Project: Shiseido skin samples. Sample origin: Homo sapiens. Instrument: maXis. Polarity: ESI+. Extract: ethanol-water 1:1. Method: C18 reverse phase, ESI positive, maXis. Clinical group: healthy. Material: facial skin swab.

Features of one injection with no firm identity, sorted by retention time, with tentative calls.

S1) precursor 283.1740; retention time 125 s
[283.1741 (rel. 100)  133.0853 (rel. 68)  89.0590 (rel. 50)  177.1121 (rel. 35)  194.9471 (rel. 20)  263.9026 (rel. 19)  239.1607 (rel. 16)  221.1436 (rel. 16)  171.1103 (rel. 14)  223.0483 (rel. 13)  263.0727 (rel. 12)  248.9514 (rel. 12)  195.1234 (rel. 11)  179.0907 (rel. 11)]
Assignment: Ion C12H27O7+, likely [M+H]+ of C12H26O7; structure open. Estimated probability 0.76.
Peaks: m/z 89.0590 C4H9O2+ | m/z 133.0853 C6H13O3+ | m/z 177.1121 C8H17O4+ | m/z 179.0907 C7H15O5+ | m/z 195.1234 C8H19O5+ | m/z 283.1741 C12H27O7+ precursor
Structure candidates for C12H26O7 [M+H]+, most likely first: 0.39 Hexaethylene glycol, OCCOCCOCCOCCOCCOCCO | 0.61 not listed

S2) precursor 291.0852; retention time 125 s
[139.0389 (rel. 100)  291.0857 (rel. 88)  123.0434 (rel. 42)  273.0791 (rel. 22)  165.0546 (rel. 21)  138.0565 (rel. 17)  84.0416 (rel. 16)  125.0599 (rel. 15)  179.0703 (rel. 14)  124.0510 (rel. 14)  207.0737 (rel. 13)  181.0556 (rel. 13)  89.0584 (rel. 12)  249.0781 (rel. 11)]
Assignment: Ion C15H15O6+, likely [M+H]+ of C15H14O6; structure open. Likely class: Flavonoids. Estimated probability 0.86.
Peaks: m/z 89.0584 C4H9O2+ | m/z 123.0434 C7H7O2+ | m/z 125.0599 C7H9O2+ | m/z 139.0389 C7H7O3+ | m/z 165.0546 C9H9O3+ | m/z 179.0703 C10H11O3+ | m/z 249.0781 C13H13O5+ | m/z 273.0791 C15H13O5+ | m/z 291.0857 C15H15O6+ precursor
Structure candidates for C15H14O6 [M+H]+, most likely first: 0.39 epicatechin, Oc1cc(O)c2c(c1)OC(c1ccc(O)c(O)c1)C(O)C2 | 0.03 O=C1C=CC(C2Oc3cc(O)cc(O)c3CC2O)CC1=O | 0.03 3`,4,4`,5,7-Pentahydroxyflavan, Oc1cc(O)c2c(c1)OC(c1ccc(O)c(O)c1)CC2O | 0.55 not listed

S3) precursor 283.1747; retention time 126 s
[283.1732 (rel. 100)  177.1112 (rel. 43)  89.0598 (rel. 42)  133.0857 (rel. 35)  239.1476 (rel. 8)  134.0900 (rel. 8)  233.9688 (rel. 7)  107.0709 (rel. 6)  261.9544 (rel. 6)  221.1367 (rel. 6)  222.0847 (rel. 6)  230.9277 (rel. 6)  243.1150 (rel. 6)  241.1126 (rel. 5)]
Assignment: Tentatively Hexaethylene glycol, OCCOCCOCCOCCOCCOCCO or a related isomer (C12H26O7, [M+H]+). This scan alone may not settle the call. Estimated probability 0.59.
Peaks: m/z 89.0598 C4H9O2+ | m/z 107.0709 C4H11O3+ | m/z 133.0857 C6H13O3+ | m/z 177.1112 C8H17O4+ | m/z 221.1367 C10H21O5+ | m/z 239.1476 C10H23O6+ | m/z 283.1732 C12H27O7+ precursor
Structure candidates for C12H26O7 [M+H]+, most likely first: 0.35 Hexaethylene glycol, OCCOCCOCCOCCOCCOCCO | 0.65 not listed

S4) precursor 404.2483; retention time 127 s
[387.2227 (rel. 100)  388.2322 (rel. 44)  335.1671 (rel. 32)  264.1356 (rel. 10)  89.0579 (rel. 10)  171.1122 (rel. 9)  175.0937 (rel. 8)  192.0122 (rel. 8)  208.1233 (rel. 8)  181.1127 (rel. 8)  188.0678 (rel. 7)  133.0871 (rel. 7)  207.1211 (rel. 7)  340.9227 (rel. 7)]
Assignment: Precursor loses NH3 to 387.2227. By mass alone: 89.0579 C4H9O2+. No confident formula. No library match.

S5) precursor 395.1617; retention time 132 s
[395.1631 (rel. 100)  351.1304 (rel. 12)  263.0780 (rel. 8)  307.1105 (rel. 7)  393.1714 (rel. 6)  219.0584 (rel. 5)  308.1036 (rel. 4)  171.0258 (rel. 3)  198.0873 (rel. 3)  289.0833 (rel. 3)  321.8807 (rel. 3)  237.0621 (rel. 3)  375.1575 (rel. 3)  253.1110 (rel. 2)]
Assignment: Precursor loses HF to 375.1575. No confident formula. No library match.

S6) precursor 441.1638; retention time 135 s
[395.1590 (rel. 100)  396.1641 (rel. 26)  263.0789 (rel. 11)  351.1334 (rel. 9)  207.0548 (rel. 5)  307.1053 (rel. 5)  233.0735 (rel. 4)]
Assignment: Precursor loses CH2O2 to 395.1590. Formula candidates: C23H25N2O7+ (score 0.62, explains 88%). The first would be C23H24N2O7 as [M+H]+. If C23H25N2O7+: fragment formulas: 395.1590 C22H23N2O5+, 351.1334 C20H19N2O4+, 233.0735 C15H9N2O+, 207.0548 C13H7N2O+. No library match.

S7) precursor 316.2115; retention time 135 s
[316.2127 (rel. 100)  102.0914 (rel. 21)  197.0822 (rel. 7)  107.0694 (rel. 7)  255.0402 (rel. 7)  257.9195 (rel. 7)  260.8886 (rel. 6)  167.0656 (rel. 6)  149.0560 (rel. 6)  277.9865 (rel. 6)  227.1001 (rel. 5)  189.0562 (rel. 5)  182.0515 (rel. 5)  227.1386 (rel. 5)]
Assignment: Best ion formula, uncertain: C16H30NO5+. This scan alone may not settle the call.

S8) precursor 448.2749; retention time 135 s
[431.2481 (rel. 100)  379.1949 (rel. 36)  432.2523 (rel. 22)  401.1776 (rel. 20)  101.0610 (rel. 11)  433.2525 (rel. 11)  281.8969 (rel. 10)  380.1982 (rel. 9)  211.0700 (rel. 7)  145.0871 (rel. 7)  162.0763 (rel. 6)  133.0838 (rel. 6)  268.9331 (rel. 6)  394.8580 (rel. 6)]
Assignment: Precursor loses NH3 to 431.2481. Formula candidates: C25H38NO6+ (score 0.17, explains 58%); C22H42NO6S+ (score 0.10, explains 54%). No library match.

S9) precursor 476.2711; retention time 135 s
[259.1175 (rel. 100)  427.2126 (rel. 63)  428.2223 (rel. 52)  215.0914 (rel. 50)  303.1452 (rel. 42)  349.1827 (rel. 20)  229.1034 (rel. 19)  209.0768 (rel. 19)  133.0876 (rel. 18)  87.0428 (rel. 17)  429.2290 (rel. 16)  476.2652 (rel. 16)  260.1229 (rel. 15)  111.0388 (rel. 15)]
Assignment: By mass alone: 87.0428 C4H7O2+. No confident formula. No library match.

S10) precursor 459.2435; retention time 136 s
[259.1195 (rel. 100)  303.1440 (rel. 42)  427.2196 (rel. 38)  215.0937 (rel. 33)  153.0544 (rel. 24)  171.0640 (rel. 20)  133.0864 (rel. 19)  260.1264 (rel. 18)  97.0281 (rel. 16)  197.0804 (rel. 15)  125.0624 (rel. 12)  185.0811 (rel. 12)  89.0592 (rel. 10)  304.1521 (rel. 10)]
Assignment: Precursor loses CH4O to 427.2196. By mass alone: 89.0592 C4H9O2+. No confident formula. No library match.

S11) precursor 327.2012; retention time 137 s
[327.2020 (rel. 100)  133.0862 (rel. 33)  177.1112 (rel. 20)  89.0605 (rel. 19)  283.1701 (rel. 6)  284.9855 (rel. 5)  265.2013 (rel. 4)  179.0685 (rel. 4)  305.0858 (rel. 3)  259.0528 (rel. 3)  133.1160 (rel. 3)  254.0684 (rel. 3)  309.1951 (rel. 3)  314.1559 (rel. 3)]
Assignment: Tentatively heptaethylene glycol, OCCOCCOCCOCCOCCOCCOCCO (C14H30O8, [M+H]+). Estimated probability 0.58.
Peaks: m/z 89.0605 C4H9O2+ | m/z 133.0862 C6H13O3+ | m/z 177.1112 C8H17O4+ | m/z 179.0685 C10H11O3+ | m/z 265.2013 C13H29O5+ | m/z 327.2020 C14H31O8+ precursor
Structure candidates for C14H30O8 [M+H]+, most likely first: 0.58 heptaethylene glycol, OCCOCCOCCOCCOCCOCCOCCO | 0.42 not listed

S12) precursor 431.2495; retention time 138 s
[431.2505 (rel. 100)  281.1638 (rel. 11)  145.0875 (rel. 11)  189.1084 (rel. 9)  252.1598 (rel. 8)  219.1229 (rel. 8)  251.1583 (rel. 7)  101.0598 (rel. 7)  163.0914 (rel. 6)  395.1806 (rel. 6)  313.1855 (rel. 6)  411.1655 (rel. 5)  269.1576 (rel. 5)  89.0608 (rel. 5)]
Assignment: Best ion formula, uncertain: C19H35N4O7+. The call may need more than this one scan. Estimated probability 0.53.
Peaks: m/z 89.0608 C4H9O2+ | m/z 101.0598 C5H9O2+ | m/z 145.0875 C7H13O3+ | m/z 251.1583 C10H23N2O5+ | m/z 252.1598 C14H22NO3+ | m/z 269.1576 C11H25O7+ | m/z 313.1855 C14H25N4O4+ | m/z 431.2505 C19H35N4O7+ precursor

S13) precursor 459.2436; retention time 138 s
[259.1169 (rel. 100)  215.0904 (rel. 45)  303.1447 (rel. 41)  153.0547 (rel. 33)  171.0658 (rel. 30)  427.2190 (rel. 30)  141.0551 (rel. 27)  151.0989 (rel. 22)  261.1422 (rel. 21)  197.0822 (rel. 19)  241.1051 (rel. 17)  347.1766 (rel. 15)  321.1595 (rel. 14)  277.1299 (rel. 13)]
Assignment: Precursor loses CH4O to 427.2190. No confident formula. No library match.

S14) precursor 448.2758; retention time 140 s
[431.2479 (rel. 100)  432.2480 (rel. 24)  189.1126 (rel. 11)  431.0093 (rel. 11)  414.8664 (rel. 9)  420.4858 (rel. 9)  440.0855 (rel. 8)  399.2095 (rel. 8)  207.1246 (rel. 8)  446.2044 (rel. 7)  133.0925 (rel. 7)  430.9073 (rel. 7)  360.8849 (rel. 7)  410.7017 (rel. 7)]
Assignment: Precursor loses NH3 to 431.2479. No confident formula. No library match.

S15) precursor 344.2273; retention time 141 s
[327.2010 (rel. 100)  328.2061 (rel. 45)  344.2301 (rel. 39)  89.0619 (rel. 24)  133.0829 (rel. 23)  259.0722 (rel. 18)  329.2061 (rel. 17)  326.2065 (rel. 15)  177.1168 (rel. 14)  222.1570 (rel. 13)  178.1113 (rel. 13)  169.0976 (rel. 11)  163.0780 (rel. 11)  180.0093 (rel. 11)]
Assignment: Best ion formula, uncertain: C14H34NO8+. Another ion of the same compound would help confirm this.

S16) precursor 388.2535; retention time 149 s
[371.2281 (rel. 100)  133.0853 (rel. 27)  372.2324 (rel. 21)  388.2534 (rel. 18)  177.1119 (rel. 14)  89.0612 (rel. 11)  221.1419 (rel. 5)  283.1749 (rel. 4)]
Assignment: Likely Octaethylene glycol, OCCOCCOCCOCCOCCOCCOCCOCCO (C16H34O9, [M+NH4]+). Estimated probability 0.87.
Peaks: m/z 89.0612 C4H9O2+ | m/z 133.0853 C6H13O3+ | m/z 177.1119 C8H17O4+ | m/z 283.1749 C12H27O7+ | m/z 371.2281 C16H35O9+ | m/z 388.2534 C16H38NO9+ precursor
Structure candidates for C16H34O9 [M+NH4]+, most likely first: 0.87 Octaethylene glycol, OCCOCCOCCOCCOCCOCCOCCOCCO | 0.13 not listed

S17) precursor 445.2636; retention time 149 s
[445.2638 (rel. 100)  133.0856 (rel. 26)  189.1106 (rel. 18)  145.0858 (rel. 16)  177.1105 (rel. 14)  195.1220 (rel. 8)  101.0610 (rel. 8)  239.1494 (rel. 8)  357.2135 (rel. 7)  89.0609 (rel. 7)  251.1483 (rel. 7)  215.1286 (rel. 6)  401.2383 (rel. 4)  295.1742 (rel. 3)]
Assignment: Tentatively OCCOCCOCCOCCOCCOCCOCCOCCOCCOCO or a related isomer (C19H40O11, [M+H]+). Estimated probability 0.50.
Peaks: m/z 89.0609 C4H9O2+ | m/z 101.0610 C5H9O2+ | m/z 133.0856 C6H13O3+ | m/z 145.0858 C7H13O3+ | m/z 177.1105 C8H17O4+ | m/z 189.1106 C9H17O4+ | m/z 195.1220 C8H19O5+ | m/z 215.1286 C11H19O4+ | m/z 239.1494 C10H23O6+ | m/z 251.1483 C11H23O6+ | m/z 295.1742 C13H27O7+ | m/z 357.2135 C15H33O9+ | m/z 401.2383 C17H37O10+ | m/z 445.2638 C19H41O11+ precursor

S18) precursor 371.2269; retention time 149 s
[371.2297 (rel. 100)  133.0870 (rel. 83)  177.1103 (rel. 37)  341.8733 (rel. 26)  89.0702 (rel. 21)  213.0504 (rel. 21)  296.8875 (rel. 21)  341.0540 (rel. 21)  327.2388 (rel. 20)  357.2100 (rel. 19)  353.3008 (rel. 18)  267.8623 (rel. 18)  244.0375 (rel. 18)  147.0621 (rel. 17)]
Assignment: Composition C16H35O9+; not identified further. This scan alone may not settle the call. Much of the strong signal is not assigned to this ion.

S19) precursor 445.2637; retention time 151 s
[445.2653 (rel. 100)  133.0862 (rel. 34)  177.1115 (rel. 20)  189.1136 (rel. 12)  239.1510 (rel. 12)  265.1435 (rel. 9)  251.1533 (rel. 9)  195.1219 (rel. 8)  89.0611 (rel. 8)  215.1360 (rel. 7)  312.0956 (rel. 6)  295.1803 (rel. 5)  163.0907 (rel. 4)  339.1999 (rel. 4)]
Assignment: Ion C19H41O11+, likely [M+H]+ of C19H40O11; structure open. Likely class: Glycerolipids. Estimated probability 0.90.
Peaks: m/z 89.0611 C4H9O2+ | m/z 133.0862 C6H13O3+ | m/z 177.1115 C8H17O4+ | m/z 189.1136 C9H17O4+ | m/z 195.1219 C8H19O5+ | m/z 239.1510 C10H23O6+ | m/z 339.1999 C15H31O8+ | m/z 445.2653 C19H41O11+ precursor

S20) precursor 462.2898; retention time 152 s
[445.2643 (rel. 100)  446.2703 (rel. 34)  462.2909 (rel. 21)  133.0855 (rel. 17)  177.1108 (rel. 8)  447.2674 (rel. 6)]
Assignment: Best ion formula, uncertain: C19H44NO11+. Another ion of the same compound would help confirm this. Estimated probability 0.77.
Peaks: m/z 133.0855 C6H13O3+ | m/z 177.1108 C8H17O4+ | m/z 445.2643 C19H41O11+ | m/z 462.2909 C19H44NO11+ precursor

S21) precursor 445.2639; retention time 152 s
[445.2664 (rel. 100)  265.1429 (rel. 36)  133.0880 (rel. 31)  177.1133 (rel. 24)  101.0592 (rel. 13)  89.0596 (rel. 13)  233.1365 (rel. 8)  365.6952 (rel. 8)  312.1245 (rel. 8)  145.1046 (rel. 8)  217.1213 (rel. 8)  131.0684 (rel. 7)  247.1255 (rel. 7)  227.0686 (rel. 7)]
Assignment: Best ion formula, uncertain: C19H41O11+. This scan alone may not settle the call.

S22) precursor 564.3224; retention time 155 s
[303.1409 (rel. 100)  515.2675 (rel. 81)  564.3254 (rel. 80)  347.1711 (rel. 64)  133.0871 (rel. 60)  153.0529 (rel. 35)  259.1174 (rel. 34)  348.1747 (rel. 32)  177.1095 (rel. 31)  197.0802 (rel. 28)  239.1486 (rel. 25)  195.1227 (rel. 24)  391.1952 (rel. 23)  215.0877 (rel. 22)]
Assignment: No confident formula. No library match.

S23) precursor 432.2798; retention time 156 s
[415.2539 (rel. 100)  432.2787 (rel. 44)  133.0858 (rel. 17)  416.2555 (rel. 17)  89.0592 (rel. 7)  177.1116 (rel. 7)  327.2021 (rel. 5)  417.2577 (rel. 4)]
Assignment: Likely Nonaethylene glycol, OCCOCCOCCOCCOCCOCCOCCOCCOCCO (C18H38O10, [M+NH4]+). Estimated probability 0.87.
Peaks: m/z 89.0592 C4H9O2+ | m/z 133.0858 C6H13O3+ | m/z 177.1116 C8H17O4+ | m/z 327.2021 C14H31O8+ | m/z 415.2539 C18H39O10+ | m/z 432.2787 C18H42NO10+ precursor
Structure candidates for C18H38O10 [M+NH4]+, most likely first: 0.87 Nonaethylene glycol, OCCOCCOCCOCCOCCOCCOCCOCCOCCO | 0.13 not listed

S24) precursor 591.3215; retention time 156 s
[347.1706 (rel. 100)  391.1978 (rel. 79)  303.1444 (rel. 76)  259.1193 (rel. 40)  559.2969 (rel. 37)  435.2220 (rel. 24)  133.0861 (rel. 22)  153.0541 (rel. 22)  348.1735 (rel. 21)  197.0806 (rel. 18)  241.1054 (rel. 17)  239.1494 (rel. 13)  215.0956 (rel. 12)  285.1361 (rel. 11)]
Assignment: Precursor loses CH4O to 559.2969. No confident formula. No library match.

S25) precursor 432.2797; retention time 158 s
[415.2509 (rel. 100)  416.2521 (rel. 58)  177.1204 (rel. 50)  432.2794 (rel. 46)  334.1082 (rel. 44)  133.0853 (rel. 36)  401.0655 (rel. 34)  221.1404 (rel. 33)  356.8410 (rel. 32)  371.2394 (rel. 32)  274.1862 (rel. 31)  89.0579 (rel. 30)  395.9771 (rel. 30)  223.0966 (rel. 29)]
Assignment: Best ion formula, uncertain: C18H42NO10+. This scan alone may not settle the call. Much of the strong signal is not assigned to this ion.

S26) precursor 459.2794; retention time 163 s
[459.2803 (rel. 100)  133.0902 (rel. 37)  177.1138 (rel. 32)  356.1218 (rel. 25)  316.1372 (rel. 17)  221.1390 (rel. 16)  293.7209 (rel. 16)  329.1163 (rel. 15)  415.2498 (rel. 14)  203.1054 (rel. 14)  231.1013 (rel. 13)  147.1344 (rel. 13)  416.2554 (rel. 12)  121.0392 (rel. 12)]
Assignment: Composition C20H43O11+; not identified further. This scan alone may not settle the call.

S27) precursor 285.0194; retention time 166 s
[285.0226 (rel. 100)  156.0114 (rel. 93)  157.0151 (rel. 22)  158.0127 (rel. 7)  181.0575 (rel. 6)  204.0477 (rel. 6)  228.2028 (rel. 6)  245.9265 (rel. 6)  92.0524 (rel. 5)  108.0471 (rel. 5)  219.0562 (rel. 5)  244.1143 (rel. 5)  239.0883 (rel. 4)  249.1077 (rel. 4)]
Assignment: Likely Sulfachloropyridazine, Nc1ccc(S(=O)(=O)Nc2ccc(Cl)nn2)cc1 (C10H9ClN4O2S, [M+H]+). Likely class: Benzene and substituted derivatives. This scan alone may not settle the call. Estimated probability 0.77.
Peaks: m/z 156.0114 C6H6NO2S+ | m/z 158.0127 C5H5ClN3O+ | m/z 285.0226 C10H10ClN4O2S+ precursor
Structure candidates for C10H9ClN4O2S [M+H]+, most likely first: 0.77 Sulfachloropyridazine, Nc1ccc(S(=O)(=O)Nc2ccc(Cl)nn2)cc1 | 0.10 Sulfaclozine, Nc1ccc(S(=O)(=O)Nc2cncc(Cl)n2)cc1 | 0.13 not listed

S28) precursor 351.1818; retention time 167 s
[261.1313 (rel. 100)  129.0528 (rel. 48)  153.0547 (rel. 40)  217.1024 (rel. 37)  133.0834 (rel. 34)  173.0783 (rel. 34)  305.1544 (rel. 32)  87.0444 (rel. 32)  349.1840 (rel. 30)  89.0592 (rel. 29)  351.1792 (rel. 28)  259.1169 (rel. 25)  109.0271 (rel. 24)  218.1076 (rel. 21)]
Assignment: By mass alone: 89.0592 C4H9O2+, 87.0444 C4H7O2+. Commonly read as 89.0592 (polyethylene glycol unit), though other structures fit. No confident formula. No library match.

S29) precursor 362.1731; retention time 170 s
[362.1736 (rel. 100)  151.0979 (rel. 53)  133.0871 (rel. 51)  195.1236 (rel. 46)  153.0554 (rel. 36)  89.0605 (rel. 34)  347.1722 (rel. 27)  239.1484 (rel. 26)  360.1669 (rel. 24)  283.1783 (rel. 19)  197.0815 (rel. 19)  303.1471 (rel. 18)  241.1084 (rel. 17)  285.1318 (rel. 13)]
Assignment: By mass alone: 89.0605 C4H9O2+. Commonly read as 89.0605 (polyethylene glycol unit), though other structures fit. No confident formula. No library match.
